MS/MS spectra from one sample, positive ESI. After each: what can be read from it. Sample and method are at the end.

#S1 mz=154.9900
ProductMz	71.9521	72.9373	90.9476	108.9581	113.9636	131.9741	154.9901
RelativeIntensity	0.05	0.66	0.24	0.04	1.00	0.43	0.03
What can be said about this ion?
Reads as inorganic or metal-containing ion. RT = 5.5 min

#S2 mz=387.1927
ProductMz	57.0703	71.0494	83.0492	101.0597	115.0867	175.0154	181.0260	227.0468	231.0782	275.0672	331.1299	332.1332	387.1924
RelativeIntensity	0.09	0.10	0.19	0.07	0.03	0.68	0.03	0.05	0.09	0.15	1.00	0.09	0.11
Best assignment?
Best ion formula, uncertain: C21H27N2O5+. RT = 5.5 min.
Fragment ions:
  387.1924 C21H27N2O5+ precursor
  331.1299 C17H19N2O5+ loss of C4H8
  275.0672 C13H11N2O5+ loss of C8H16
  101.0597 C5H9O2+
  83.0492 C5H7O+
  71.0494 C4H7O+
  57.0703 C4H9+

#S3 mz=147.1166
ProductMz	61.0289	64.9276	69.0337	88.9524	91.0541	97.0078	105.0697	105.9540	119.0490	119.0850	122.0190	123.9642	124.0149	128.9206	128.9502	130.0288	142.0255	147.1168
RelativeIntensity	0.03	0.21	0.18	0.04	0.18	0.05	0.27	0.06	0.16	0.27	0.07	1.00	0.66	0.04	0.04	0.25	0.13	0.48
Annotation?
Best ion formula, uncertain: C11H15+. May be an in-source fragment. Some main peaks are unassigned, so the spectrum may be mixed. RT = 5.5 min

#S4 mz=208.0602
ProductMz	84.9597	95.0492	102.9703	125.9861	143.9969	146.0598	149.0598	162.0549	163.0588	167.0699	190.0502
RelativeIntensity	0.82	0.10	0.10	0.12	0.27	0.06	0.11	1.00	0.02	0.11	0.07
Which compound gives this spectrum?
C10H10NO4+; most likely C10H9NO4 as [M+H]+. No structure assigned. Some main peaks are unassigned, so the spectrum may be mixed. RT = 5.6 min

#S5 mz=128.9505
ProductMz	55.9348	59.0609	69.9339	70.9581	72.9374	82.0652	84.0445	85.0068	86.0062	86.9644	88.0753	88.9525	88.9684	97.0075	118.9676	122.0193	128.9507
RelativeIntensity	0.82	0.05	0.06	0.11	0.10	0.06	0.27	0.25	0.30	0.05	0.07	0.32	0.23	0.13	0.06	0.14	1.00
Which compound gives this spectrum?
Reads as inorganic or metal-containing ion. RT = 5.6 min

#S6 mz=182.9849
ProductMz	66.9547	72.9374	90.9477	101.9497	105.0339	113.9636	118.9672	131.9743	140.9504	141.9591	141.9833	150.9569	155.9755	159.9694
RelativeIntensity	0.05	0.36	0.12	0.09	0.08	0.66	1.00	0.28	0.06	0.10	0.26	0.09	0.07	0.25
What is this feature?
Reads as inorganic or metal-containing ion. RT = 5.7 min

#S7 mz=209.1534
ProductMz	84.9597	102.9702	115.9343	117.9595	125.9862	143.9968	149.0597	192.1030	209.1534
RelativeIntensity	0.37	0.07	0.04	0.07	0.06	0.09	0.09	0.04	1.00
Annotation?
Composition C13H21O2+; not identified further. This scan alone may not settle the call. RT = 5.7 min

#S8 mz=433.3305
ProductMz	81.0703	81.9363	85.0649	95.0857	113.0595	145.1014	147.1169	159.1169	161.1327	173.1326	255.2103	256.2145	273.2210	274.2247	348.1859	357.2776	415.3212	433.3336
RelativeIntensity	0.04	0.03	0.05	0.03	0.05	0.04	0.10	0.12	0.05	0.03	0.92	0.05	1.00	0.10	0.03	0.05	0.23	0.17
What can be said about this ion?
[M+H]+ of C27H44O4; a weak lead is Barbourgenin, CC1C2C(CC3C4CCC5CC(O)CCC5(C)C4CCC32C)OC12CCC(CO)CO2 or something close to it. RT = 5.7 min.
Fragment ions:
  433.3336 C27H45O4+ precursor
  415.3212 C27H43O3+ loss of H2O
  357.2776 C24H37O2+ loss of C3H8O2
  273.2210 C19H29O+ loss of C8H16O3
  255.2103 C19H27+ loss of C8H18O4
  161.1327 C12H17+
  159.1169 C12H15+
  147.1169 C11H15+
  145.1014 C11H13+
  113.0595 C6H9O2+
  85.0649 C5H9O+

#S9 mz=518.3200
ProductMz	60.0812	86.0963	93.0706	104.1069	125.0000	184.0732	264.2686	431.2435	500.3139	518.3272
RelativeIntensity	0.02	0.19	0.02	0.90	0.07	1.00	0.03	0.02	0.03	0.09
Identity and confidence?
C26H49NO7P+; most likely C26H48NO7P as [M+H]+. No structure assigned. Likely class: Glycerophospholipids. RT = 5.7 min.
Fragment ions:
  518.3272 C26H49NO7P+ precursor
  184.0732 C5H15NO4P+
  125.0000 C2H6O4P+
  104.1069 C5H14NO+
  86.0963 C5H12N+

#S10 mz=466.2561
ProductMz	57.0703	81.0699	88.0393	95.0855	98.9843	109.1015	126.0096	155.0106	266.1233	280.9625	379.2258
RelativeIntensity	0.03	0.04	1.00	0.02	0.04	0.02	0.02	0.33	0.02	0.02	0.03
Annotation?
Best ion formula, uncertain: C21H41NO8P+. Another ion of the same compound would help confirm this. RT = 5.8 min.
Fragment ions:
  155.0106 C3H8O5P+
  88.0393 C3H6NO2+

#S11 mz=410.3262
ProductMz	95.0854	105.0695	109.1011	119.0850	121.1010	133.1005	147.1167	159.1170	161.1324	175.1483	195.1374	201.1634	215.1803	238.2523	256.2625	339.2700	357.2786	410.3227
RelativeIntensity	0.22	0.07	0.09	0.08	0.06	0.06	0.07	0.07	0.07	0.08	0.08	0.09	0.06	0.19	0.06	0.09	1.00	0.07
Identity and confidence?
Likely Hyodeoxycholic acid, CC(CCC(=O)O)C1CCC2C3CC(O)C4CC(O)CCC4(C)C3CCC12C or a close isomer (C24H40O4, [M+NH4]+). Likely class: Steroids and steroid derivatives. RT = 5.8 min.
Possible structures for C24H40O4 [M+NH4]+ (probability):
  Hyodeoxycholic acid, CC(CCC(=O)O)C1CCC2C3CC(O)C4CC(O)CCC4(C)C3CCC12C 0.14
  11beta,12beta-Dihydroxy-5beta-cholan-24-oic Acid, CC(CCC(=O)O)C1CCC2C3CCC4CCCCC4(C)C3C(O)C(O)C12C 0.11
  CC(CCC(=O)O)C1CCC2C3CCC4CC(O)CCC4(C)C3C(O)CC12C 0.06
  1beta,3alpha-Dihydroxy-5beta-cholan-24-oic Acid, CC(CCC(=O)O)C1CCC2C3CCC4CC(O)CC(O)C4(C)C3CCC12C 0.04
  CC1C(O)C2C3CCC(CCCC(=O)O)C3(C)CCC2C2(C)CCC(O)CC12 0.03
  none of these 0.62
Fragment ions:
  410.3227 C24H44NO4+ precursor
  357.2786 C24H37O2+ loss of 2 H2O + NH3
  256.2625 C16H34NO+ loss of C8H10O3
  238.2523 C16H32N+ loss of C8H12O4
  215.1803 C16H23+ loss of C8H21NO4
  201.1634 C15H21+
  195.1374 C12H19O2+
  175.1483 C13H19+
  161.1324 C12H17+
  159.1170 C12H15+
  147.1167 C11H15+
  133.1005 C10H13+
  121.1010 C9H13+
  119.0850 C9H11+
  109.1011 C8H13+
  105.0695 C8H9+
  95.0854 C7H11+

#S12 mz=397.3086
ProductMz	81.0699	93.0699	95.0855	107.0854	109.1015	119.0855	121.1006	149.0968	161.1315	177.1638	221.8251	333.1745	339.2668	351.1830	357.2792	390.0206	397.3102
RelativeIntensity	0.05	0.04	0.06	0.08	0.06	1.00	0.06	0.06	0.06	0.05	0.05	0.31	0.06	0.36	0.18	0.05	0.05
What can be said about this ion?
Composition C27H41O2+; not identified further. Likely class: Steroids and steroid derivatives. This scan alone may not settle the call. RT = 5.8 min.
Fragment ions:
  397.3102 C27H41O2+ precursor
  357.2792 C24H37O2+ loss of C3H4
  339.2668 C24H35O+ loss of C3H6O
  177.1638 C13H21+
  161.1315 C12H17+
  149.0968 C10H13O+
  121.1006 C9H13+
  119.0855 C9H11+
  109.1015 C8H13+
  107.0854 C8H11+
  95.0855 C7H11+
  93.0699 C7H9+
  81.0699 C6H9+

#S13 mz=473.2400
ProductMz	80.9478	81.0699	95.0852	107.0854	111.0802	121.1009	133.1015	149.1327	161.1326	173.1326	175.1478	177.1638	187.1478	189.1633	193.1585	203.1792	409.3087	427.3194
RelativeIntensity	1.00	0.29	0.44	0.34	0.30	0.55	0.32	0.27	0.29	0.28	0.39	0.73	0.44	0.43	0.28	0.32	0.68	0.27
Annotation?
By mass alone: 173.1326 C13H17+, 161.1326 C12H17+, 149.1327 C11H17+, 133.1015 C10H13+, 121.1009 C9H13+, 107.0854 C8H11+, 95.0852 C7H11+, 81.0699 C6H9+. RT = 5.8 min

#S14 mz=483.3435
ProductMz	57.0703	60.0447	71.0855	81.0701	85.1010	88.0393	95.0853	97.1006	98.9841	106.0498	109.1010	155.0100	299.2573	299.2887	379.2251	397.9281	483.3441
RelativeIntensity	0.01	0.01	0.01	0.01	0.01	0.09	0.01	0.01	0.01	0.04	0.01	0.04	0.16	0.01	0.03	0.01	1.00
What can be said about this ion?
Best ion formula, uncertain: C26H47N2O6+. This spectrum alone may not be enough to confirm it. RT = 5.8 min.
Possible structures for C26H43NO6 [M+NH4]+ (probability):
  glycohyocholic acid, CC(CCC(=O)NCC(=O)O)C1CCC2C3C(O)C(O)C4CC(O)CCC4(C)C3CCC12C 0.07
  CC(CCC(=O)NCC(=O)O)C1CCC2C3(O)CCC4CC(O)CCC4(C)C3CC(O)C12C 0.03
  glycocholic acid, CC(CCC(=O)NCC(=O)O)C1CCC2C3C(O)CC4CC(O)CCC4(C)C3CC(O)C12C 0.03
  none of these 0.87
Fragment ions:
  483.3441 C26H47N2O6+ precursor
  299.2573 C18H35O3+ loss of C8H12N2O3
  109.1010 C8H13+
  106.0498 C3H8NO3+
  95.0853 C7H11+
  88.0393 C3H6NO2+
  81.0701 C6H9+
  71.0855 C5H11+
  60.0447 C2H6NO+
  57.0703 C4H9+

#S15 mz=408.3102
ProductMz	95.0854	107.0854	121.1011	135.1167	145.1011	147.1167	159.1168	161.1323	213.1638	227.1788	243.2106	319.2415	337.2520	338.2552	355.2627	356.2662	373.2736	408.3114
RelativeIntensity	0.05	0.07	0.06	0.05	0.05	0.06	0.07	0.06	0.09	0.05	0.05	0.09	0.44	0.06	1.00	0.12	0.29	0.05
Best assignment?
[M+NH4]+ of C24H38O4; a weak lead is 7alpha-hydroxy-3-oxo-5beta-cholan-24-oate, CC(CCC(=O)O)C1CCC2C3C(O)CC4CC(=O)CCC4(C)C3CCC12C or something close to it. Likely class: Steroids and steroid derivatives. RT = 5.8 min.
Possible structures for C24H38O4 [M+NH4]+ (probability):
  Apocholic acid, CC(CCC(=O)O)C1CCC2=C3CCC4CC(O)CCC4(C)C3CC(O)C21C 0.30
  7alpha-hydroxy-3-oxo-5beta-cholan-24-oate, CC(CCC(=O)O)C1CCC2C3C(O)CC4CC(=O)CCC4(C)C3CCC12C 0.12
  none of these 0.58
Fragment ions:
  408.3114 C24H42NO4+ precursor
  373.2736 C24H37O3+ loss of H2O + NH3
  355.2627 C24H35O2+ loss of 2 H2O + NH3
  337.2520 C24H33O+ loss of H9NO3
  319.2415 C24H31+ loss of H11NO4
  243.2106 C18H27+ loss of C6H15NO4
  213.1638 C16H21+ loss of C8H21NO4
  161.1323 C12H17+
  159.1168 C12H15+
  147.1167 C11H15+
  145.1011 C11H13+
  135.1167 C10H15+
  121.1011 C9H13+
  107.0854 C8H11+
  95.0854 C7H11+

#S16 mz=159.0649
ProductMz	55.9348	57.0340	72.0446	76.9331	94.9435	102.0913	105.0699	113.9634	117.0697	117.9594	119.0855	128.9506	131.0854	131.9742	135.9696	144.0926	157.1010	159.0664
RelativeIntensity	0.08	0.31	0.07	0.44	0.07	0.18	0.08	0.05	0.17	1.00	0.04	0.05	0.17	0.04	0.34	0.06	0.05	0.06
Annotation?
Reads as inorganic or metal-containing ion. This scan alone may not settle the call. RT = 5.8 min

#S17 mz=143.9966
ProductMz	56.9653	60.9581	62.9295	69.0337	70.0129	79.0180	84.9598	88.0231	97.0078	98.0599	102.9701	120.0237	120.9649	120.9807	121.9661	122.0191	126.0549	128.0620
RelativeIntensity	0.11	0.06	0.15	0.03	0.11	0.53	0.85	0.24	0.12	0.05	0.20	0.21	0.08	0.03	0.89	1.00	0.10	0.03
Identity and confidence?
By mass alone: 79.0180 C5H3O+. RT = 5.8 min

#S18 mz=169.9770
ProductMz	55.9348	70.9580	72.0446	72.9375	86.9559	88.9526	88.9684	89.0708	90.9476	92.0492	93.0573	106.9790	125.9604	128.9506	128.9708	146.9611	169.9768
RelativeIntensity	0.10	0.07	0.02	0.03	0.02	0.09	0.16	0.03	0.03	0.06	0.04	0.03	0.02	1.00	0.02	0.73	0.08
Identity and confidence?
Reads as inorganic or metal-containing ion. RT = 5.9 min

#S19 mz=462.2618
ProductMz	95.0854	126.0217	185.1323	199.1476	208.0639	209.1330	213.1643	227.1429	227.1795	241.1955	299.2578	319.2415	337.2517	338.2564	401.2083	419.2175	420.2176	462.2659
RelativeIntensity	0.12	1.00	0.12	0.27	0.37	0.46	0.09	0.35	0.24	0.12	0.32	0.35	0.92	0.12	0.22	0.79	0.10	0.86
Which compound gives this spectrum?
By mass alone: 95.0854 C7H11+. RT = 5.9 min

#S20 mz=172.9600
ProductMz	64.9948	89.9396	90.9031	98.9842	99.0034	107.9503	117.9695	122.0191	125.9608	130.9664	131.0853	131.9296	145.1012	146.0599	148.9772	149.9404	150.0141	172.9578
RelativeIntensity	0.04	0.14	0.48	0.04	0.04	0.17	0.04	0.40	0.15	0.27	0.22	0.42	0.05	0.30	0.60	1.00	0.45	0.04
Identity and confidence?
Reads as inorganic or metal-containing ion. RT = 5.9 min

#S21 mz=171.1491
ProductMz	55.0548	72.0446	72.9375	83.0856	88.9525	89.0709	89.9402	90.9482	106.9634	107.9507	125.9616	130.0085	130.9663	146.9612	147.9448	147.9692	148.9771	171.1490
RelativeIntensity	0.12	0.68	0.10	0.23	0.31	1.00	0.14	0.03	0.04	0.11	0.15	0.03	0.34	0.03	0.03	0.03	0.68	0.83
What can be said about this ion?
Tentatively 3-Cyclohexyl-1,1-dimethylurea, CN(C)C(=O)NC1CCCCC1 (C9H18N2O, [M+H]+). RT = 5.9 min.
Possible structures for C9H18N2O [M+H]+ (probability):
  3-Cyclohexyl-1,1-dimethylurea, CN(C)C(=O)NC1CCCCC1 0.59
  none of these 0.41
Fragment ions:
  171.1490 C9H19N2O+ precursor
  89.0709 C3H9N2O+ loss of C6H10
  83.0856 C6H11+ loss of C3H8N2O
  72.0446 C3H6NO+ loss of C6H13N
  55.0548 C4H7+ loss of C5H12N2O

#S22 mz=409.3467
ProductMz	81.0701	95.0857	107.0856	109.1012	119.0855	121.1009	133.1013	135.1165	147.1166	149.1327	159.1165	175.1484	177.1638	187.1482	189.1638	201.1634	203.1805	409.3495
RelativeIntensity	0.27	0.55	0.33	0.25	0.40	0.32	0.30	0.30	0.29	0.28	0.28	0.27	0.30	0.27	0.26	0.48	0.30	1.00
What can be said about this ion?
Ranked ion formulas (unconfirmed): C29H45O+ (95% of fragment height). Under C29H45O+: fragment formulas: 201.1634 C15H21+, 189.1638 C14H21+, 187.1482 C14H19+, 177.1638 C13H21+, 175.1484 C13H19+, 159.1165 C12H15+, 149.1327 C11H17+, 147.1166 C11H15+, 135.1165 C10H15+, 133.1013 C10H13+, 121.1009 C9H13+, 119.0855 C9H11+, 109.1012 C8H13+, 107.0856 C8H11+, 95.0857 C7H11+, 81.0701 C6H9+. RT = 5.9 min

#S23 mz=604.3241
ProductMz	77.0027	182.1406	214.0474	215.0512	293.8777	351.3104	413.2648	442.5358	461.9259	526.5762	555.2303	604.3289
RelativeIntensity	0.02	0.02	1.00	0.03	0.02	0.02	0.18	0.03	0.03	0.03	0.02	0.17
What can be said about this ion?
Best ion formula, uncertain: C34H47NNaO7+. RT = 5.9 min.
Possible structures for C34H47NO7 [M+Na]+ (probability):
  CC(CCC(=O)O)C1CCC2C3C(O)CC4CC(OC(=O)CC5C(=O)Nc6ccccc65)CCC4(C)C3CC(O)C12C (in silico) 0.23
  none of these 0.77
Fragment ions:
  604.3289 C34H47NNaO7+ precursor
  413.2648 C24H38NaO4+ loss of C10H9NO3
  214.0474 C10H9NNaO3+

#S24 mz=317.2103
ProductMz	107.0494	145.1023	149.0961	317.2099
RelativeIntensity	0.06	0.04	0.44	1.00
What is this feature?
C20H29O3+; most likely C20H28O3 as [M+H]+. No structure assigned. RT = 5.9 min.
Possible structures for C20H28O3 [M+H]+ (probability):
  12-Hydroxydehydroabietic Acid, CC(C)c1cc2c(cc1O)C1(C)CCCC(C)(C(=O)O)C1CC2 0.23
  CC(C)C1=CC2=CCC3C(C)(C(=O)O)CCCC3(C)C2CC1=O 0.08
  CC(C)=CC1C(C(=O)OCc2ccccc2OC(C)C)C1(C)C 0.04
  none of these 0.65
Fragment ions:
  317.2099 C20H29O3+ precursor
  149.0961 C10H13O+ loss of C10H16O2
  107.0494 C7H7O+

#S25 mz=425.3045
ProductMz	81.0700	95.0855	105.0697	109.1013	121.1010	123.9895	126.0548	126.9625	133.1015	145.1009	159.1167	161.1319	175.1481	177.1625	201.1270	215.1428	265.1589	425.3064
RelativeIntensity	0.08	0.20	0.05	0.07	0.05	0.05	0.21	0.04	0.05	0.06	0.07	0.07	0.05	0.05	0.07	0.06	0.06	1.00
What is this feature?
Best ion formula, uncertain: C28H41O3+. RT = 6.0 min.
Fragment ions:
  425.3064 C28H41O3+ precursor
  265.1589 C19H21O+ loss of C9H20O2
  215.1428 C15H19O+
  201.1270 C14H17O+
  175.1481 C13H19+
  161.1319 C12H17+
  159.1167 C12H15+
  145.1009 C11H13+
  133.1015 C10H13+
  121.1010 C9H13+
  109.1013 C8H13+
  105.0697 C8H9+
  95.0855 C7H11+
  81.0700 C6H9+

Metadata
Source: Mus musculus
Acquired on: Q Exactive
This injection: strain: C57BL/6N; treatment: BBS (control); method: C18 reverse phase, positive mode, Q Exactive; sleep: ad libitum; time: post stress; extract: methanol-water (1:1); material: stool; latitude and longitude as deposited: 42.06 N, 87.67 W
Project: ONR Primary - Stool
